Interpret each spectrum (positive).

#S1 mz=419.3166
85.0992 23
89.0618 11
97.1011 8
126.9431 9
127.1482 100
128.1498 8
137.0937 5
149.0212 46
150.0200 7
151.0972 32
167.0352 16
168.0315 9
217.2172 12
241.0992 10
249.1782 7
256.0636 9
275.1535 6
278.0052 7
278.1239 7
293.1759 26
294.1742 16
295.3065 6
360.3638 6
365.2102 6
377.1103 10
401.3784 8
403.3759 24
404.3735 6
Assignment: C26H43O4+; most likely C26H42O4 as [M+H]+. No structure assigned. RT 8.5 min.
Ranked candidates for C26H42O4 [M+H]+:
- 0.23 Diisononyl phthalate, CC(C)CCCCCCOC(=O)c1ccccc1C(=O)OCCCCCCC(C)C
- 0.05 Bis(3,5,5-trimethylhexyl) phthalate, CC(CCOC(=O)c1ccccc1C(=O)OCCC(C)CC(C)(C)C)CC(C)(C)C
- 0.04 bis(3,4,4-trimethylhexyl) benzene-1,2-dicarboxylate, CCC(C)(C)C(C)CCOC(=O)c1ccccc1C(=O)OCCC(C)C(C)(C)CC
- 0.04 Octyl decyl phthalate, CCCCCCCCCCOC(=O)c1ccccc1C(=O)OCCCCCCCC
- 0.04 bis(7-methyloctan-2-yl) benzene-1,2-dicarboxylate, CC(C)CCCCC(C)OC(=O)c1ccccc1C(=O)OC(C)CCCCC(C)C
- 0.60 none of these

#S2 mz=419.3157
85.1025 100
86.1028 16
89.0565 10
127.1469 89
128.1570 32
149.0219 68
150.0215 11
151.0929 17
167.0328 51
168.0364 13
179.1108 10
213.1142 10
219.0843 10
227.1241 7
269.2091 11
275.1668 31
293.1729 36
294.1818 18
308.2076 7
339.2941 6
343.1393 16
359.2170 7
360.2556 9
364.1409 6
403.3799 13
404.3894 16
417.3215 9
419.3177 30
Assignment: The ion is C26H43O4+. A better scan would help confirm this. RT 8.5 min.

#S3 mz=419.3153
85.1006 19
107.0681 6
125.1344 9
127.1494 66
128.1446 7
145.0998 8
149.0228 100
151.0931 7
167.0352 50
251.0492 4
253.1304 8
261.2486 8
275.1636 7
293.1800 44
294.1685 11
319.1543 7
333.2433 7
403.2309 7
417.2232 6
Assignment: The ion is C26H43O4+. A better scan would help confirm this. RT 8.5 min.

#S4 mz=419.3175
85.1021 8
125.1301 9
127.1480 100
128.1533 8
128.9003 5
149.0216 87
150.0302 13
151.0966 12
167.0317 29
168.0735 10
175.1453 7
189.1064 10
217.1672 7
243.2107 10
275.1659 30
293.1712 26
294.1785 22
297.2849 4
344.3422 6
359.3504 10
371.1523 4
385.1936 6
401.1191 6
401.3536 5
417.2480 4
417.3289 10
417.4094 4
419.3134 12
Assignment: The ion is C26H43O4+. A better scan would help confirm this. Much of the strong signal is not assigned to this ion. RT 8.5 min.

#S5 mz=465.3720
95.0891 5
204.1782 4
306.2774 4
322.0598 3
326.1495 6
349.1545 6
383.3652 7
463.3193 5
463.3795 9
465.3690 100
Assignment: Ion formula probably C30H50NaO2+. Another ion of the same compound would help confirm this. RT 8.5 min.

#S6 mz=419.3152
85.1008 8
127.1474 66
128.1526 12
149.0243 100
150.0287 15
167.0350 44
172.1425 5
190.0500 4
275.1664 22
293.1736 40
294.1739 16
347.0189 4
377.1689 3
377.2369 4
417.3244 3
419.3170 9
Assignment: Tentatively Diisononyl phthalate, CC(C)CCCCCCOC(=O)c1ccccc1C(=O)OCCCCCCC(C)C or a related isomer (C26H42O4, [M+H]+). RT 8.5 min.
Ranked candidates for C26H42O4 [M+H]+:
- 0.43 Diisononyl phthalate, CC(C)CCCCCCOC(=O)c1ccccc1C(=O)OCCCCCCC(C)C
- 0.06 Bis(3,5,5-trimethylhexyl) phthalate, CC(CCOC(=O)c1ccccc1C(=O)OCCC(C)CC(C)(C)C)CC(C)(C)C
- 0.03 Di(2,6-dimethyl-4-heptyl) phthalate, CC(C)CC(CC(C)C)OC(=O)c1ccccc1C(=O)OC(CC(C)C)CC(C)C
- 0.03 bis(4,6-dimethylheptyl) benzene-1,2-dicarboxylate, CC(C)CC(C)CCCOC(=O)c1ccccc1C(=O)OCCCC(C)CC(C)C
- 0.45 none of these

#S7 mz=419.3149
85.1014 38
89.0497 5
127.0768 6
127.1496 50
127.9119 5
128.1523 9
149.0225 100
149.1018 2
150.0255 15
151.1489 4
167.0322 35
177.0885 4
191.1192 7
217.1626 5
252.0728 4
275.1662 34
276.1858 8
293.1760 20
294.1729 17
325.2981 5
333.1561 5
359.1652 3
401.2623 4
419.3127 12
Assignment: C26H43O4+; most likely C26H42O4 as [M+H]+. No structure assigned. Class: Benzene and substituted derivatives. A better scan would help confirm this. RT 8.5 min.
Ranked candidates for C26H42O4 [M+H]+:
- 0.30 Diisononyl phthalate, CC(C)CCCCCCOC(=O)c1ccccc1C(=O)OCCCCCCC(C)C
- 0.10 bis(4,6-dimethylheptan-2-yl) benzene-1,2-dicarboxylate, CC(C)CC(C)CC(C)OC(=O)c1ccccc1C(=O)OC(C)CC(C)CC(C)C
- 0.10 Di(2,6-dimethyl-4-heptyl) phthalate, CC(C)CC(CC(C)C)OC(=O)c1ccccc1C(=O)OC(CC(C)C)CC(C)C
- 0.05 Di(2-nonyl) phthalate, CCCCCCCC(C)OC(=O)c1ccccc1C(=O)OC(C)CCCCCCC
- 0.04 Bis(3,5,5-trimethylhexyl) phthalate, CC(CCOC(=O)c1ccccc1C(=O)OCCC(C)CC(C)(C)C)CC(C)(C)C
- 0.41 none of these

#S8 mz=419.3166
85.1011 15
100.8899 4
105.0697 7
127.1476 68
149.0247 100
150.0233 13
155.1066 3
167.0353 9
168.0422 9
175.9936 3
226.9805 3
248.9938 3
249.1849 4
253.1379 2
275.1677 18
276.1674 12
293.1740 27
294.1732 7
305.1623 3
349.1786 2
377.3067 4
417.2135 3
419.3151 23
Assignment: The ion is C26H43O4+. A better scan would help confirm this. RT 8.5 min.

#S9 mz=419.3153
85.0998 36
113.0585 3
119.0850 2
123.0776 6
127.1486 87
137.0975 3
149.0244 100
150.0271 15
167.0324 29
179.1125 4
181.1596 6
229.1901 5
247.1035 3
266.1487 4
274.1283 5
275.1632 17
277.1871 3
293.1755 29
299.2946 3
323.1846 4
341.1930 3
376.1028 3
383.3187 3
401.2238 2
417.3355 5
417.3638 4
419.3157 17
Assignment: C26H43O4+; most likely C26H42O4 as [M+H]+. No structure assigned. A better scan would help confirm this. RT 8.5 min.
Ranked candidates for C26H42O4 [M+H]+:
- 0.30 Diisononyl phthalate, CC(C)CCCCCCOC(=O)c1ccccc1C(=O)OCCCCCCC(C)C
- 0.10 bis(4,6-dimethylheptan-2-yl) benzene-1,2-dicarboxylate, CC(C)CC(C)CC(C)OC(=O)c1ccccc1C(=O)OC(C)CC(C)CC(C)C
- 0.10 Di(2,6-dimethyl-4-heptyl) phthalate, CC(C)CC(CC(C)C)OC(=O)c1ccccc1C(=O)OC(CC(C)C)CC(C)C
- 0.05 Di(2-nonyl) phthalate, CCCCCCCC(C)OC(=O)c1ccccc1C(=O)OC(C)CCCCCCC
- 0.04 Bis(3,5,5-trimethylhexyl) phthalate, CC(CCOC(=O)c1ccccc1C(=O)OCCC(C)CC(C)(C)C)CC(C)(C)C
- 0.41 none of these

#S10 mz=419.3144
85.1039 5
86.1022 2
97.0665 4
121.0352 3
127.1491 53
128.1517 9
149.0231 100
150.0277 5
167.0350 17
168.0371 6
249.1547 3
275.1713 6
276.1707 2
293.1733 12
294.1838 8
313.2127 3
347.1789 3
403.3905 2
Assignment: Tentatively Diisononyl phthalate, CC(C)CCCCCCOC(=O)c1ccccc1C(=O)OCCCCCCC(C)C or a related isomer (C26H42O4, [M+H]+). RT 8.6 min.
Ranked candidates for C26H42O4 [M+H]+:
- 0.42 Diisononyl phthalate, CC(C)CCCCCCOC(=O)c1ccccc1C(=O)OCCCCCCC(C)C
- 0.06 Bis(3,5,5-trimethylhexyl) phthalate, CC(CCOC(=O)c1ccccc1C(=O)OCCC(C)CC(C)(C)C)CC(C)(C)C
- 0.03 Di(2,6-dimethyl-4-heptyl) phthalate, CC(C)CC(CC(C)C)OC(=O)c1ccccc1C(=O)OC(CC(C)C)CC(C)C
- 0.03 bis(4,6-dimethylheptyl) benzene-1,2-dicarboxylate, CC(C)CC(C)CCCOC(=O)c1ccccc1C(=O)OCCCC(C)CC(C)C
- 0.46 none of these

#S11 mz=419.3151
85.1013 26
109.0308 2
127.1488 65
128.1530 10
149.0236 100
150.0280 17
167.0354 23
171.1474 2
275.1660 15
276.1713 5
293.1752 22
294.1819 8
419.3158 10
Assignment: Main product ions: 293.1752 C17H25O4+, 149.0236 C8H5O3+, 127.1488 C9H19+, 85.1013 C6H13+. Tentatively Diisononyl phthalate, CC(C)CCCCCCOC(=O)c1ccccc1C(=O)OCCCCCCC(C)C or a related isomer (C26H42O4, [M+H]+). RT 8.6 min.
Ranked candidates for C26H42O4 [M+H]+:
- 0.43 Diisononyl phthalate, CC(C)CCCCCCOC(=O)c1ccccc1C(=O)OCCCCCCC(C)C
- 0.06 Bis(3,5,5-trimethylhexyl) phthalate, CC(CCOC(=O)c1ccccc1C(=O)OCCC(C)CC(C)(C)C)CC(C)(C)C
- 0.03 Di(2,6-dimethyl-4-heptyl) phthalate, CC(C)CC(CC(C)C)OC(=O)c1ccccc1C(=O)OC(CC(C)C)CC(C)C
- 0.03 bis(4,6-dimethylheptyl) benzene-1,2-dicarboxylate, CC(C)CC(C)CCCOC(=O)c1ccccc1C(=O)OCCCC(C)CC(C)C
- 0.45 none of these

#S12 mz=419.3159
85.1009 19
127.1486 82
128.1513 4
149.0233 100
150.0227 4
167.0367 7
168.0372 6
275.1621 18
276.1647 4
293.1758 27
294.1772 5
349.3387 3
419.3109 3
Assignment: Likely Diisononyl phthalate, CC(C)CCCCCCOC(=O)c1ccccc1C(=O)OCCCCCCC(C)C or a close isomer (C26H42O4, [M+H]+). RT 8.6 min.
Ranked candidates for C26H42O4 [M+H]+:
- 0.73 Diisononyl phthalate, CC(C)CCCCCCOC(=O)c1ccccc1C(=O)OCCCCCCC(C)C
- 0.08 Bis(3,5,5-trimethylhexyl) phthalate, CC(CCOC(=O)c1ccccc1C(=O)OCCC(C)CC(C)(C)C)CC(C)(C)C
- 0.19 none of these

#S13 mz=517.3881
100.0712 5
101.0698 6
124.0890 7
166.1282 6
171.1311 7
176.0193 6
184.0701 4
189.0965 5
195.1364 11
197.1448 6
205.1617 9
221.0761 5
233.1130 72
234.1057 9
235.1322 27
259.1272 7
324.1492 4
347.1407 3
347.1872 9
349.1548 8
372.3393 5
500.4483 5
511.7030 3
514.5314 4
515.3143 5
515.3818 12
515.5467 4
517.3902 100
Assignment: Ion formula probably C32H53O5+. A better scan would help confirm this. RT 8.6 min.

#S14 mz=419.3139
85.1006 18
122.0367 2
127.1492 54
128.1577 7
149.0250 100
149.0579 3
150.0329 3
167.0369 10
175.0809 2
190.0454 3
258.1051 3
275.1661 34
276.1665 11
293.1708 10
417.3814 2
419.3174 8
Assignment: The ion is C26H43O4+. A better scan would help confirm this. Much of the strong signal is not assigned to this ion. RT 8.6 min.

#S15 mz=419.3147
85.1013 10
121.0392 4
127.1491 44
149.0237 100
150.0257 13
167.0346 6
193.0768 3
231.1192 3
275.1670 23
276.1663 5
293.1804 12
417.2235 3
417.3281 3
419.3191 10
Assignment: Tentatively Diisononyl phthalate, CC(C)CCCCCCOC(=O)c1ccccc1C(=O)OCCCCCCC(C)C or a related isomer (C26H42O4, [M+H]+). A better scan would help confirm this. RT 8.6 min.
Ranked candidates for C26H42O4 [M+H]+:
- 0.69 Diisononyl phthalate, CC(C)CCCCCCOC(=O)c1ccccc1C(=O)OCCCCCCC(C)C
- 0.06 bis(4,6-dimethylheptan-2-yl) benzene-1,2-dicarboxylate, CC(C)CC(C)CC(C)OC(=O)c1ccccc1C(=O)OC(C)CC(C)CC(C)C
- 0.25 none of these

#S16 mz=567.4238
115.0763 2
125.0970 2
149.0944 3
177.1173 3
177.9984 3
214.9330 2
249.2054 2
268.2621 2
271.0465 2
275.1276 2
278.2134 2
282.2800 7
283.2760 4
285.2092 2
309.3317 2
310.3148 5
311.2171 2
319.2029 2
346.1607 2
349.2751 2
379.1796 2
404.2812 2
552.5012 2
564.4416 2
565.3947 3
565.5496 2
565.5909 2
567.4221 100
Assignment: Low-mass fragments fit 125.0970 C8H13O+, 115.0763 C6H11O2+. Formula: undetermined. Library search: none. RT 8.7 min.

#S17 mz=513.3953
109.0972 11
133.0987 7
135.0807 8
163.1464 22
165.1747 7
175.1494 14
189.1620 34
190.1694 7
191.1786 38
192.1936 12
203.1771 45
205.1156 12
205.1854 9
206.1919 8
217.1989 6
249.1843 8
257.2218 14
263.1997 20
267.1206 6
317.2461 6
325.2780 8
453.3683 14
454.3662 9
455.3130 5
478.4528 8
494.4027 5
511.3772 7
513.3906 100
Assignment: The ion is C33H53O4+. A better scan would help confirm this. RT 8.8 min.

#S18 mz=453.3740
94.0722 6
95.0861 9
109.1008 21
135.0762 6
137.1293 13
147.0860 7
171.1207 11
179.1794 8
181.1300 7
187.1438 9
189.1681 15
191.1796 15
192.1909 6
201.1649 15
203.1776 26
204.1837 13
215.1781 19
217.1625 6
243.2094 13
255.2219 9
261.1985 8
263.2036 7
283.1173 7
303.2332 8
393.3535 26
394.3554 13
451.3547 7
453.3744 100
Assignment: Neutral losses: C2H4O2 to 393.3535. The ion is C31H49O2+. RT 8.8 min.

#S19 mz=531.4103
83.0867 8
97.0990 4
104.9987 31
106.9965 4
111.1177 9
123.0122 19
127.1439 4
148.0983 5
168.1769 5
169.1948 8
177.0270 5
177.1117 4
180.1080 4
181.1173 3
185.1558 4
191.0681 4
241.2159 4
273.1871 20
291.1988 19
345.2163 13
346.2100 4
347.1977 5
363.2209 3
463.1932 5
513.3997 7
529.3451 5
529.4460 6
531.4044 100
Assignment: Neutral losses: H2O to 513.3997. Fragment formulas: 513.3997 C30H57O4S+, 291.1988 C15H31O3S+, 273.1871 C15H29O2S+, 169.1948 C12H25+, 111.1177 C8H15+, 83.0867 C6H11+. Ion formula probably C30H59O5S+. RT 8.9 min.

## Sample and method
Source: Homo sapiens
MS platform: maXis
Preparation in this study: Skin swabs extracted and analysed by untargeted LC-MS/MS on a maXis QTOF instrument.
Clinical group: psoriasis
Material: skin swab
Study: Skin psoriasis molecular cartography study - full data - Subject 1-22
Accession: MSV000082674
